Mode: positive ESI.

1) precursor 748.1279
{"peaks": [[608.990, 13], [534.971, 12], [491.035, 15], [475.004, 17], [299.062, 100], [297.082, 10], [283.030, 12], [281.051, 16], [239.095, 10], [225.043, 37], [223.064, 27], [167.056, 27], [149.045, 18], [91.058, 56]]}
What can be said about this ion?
Small ions: 149.045 C5H9O5+. No formula scored well. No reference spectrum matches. Retention time: 11.5 min.

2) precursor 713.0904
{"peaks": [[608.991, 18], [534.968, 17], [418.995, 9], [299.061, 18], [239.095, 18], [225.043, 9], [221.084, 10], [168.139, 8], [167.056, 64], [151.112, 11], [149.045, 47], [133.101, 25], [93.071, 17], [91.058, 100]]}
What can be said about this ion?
Likely siloxane background ion. This scan alone may not settle the call. (p = 0.93). Retention time: 11.5 min.

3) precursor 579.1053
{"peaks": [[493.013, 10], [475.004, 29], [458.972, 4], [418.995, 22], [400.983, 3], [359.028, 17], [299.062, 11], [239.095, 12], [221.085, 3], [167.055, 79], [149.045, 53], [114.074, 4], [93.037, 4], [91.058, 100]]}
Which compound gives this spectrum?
Likely siloxane background ion. (p = 0.95). Retention time: 11.5 min.

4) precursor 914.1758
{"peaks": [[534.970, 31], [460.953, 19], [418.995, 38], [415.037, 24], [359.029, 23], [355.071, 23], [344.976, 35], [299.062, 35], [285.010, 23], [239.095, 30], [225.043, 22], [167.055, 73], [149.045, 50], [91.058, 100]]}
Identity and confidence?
Likely siloxane background ion. (p = 0.95). Retention time: 11.5 min.

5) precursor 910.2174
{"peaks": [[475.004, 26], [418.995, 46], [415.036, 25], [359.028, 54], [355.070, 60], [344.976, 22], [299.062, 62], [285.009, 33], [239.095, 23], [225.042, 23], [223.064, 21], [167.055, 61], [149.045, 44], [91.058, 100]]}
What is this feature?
Likely siloxane background ion. (p = 0.95). Retention time: 11.5 min.

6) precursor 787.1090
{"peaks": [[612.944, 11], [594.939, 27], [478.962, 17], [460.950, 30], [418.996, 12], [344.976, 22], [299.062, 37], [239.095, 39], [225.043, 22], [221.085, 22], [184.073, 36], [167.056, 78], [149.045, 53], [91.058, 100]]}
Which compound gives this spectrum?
Likely siloxane background ion. (p = 0.95). Retention time: 11.5 min.

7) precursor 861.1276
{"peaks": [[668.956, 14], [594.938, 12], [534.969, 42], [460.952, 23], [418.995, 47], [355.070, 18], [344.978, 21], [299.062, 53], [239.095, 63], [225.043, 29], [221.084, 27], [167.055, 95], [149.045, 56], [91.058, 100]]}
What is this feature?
Likely siloxane background ion. (p = 0.95). Retention time: 11.5 min.

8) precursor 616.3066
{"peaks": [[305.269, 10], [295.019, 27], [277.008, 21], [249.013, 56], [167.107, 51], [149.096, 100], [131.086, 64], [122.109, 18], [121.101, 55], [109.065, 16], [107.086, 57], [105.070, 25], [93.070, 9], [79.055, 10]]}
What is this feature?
Small ions: 149.096 C10H13O+, 131.086 C10H11+, 121.101 C9H13+, 109.065 C7H9O+, 107.086 C8H11+, 105.070 C8H9+, 93.070 C7H9+, 79.055 C6H7+. No formula scored well. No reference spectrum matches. Retention time: 11.5 min.

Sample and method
Source given for the study: environmental samples
MS platform: Q Exactive
Preparation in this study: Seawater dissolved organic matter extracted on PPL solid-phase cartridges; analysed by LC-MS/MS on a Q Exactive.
Extract: PPL solid phase extraction
Setting: coastal survey (SMART)
Material: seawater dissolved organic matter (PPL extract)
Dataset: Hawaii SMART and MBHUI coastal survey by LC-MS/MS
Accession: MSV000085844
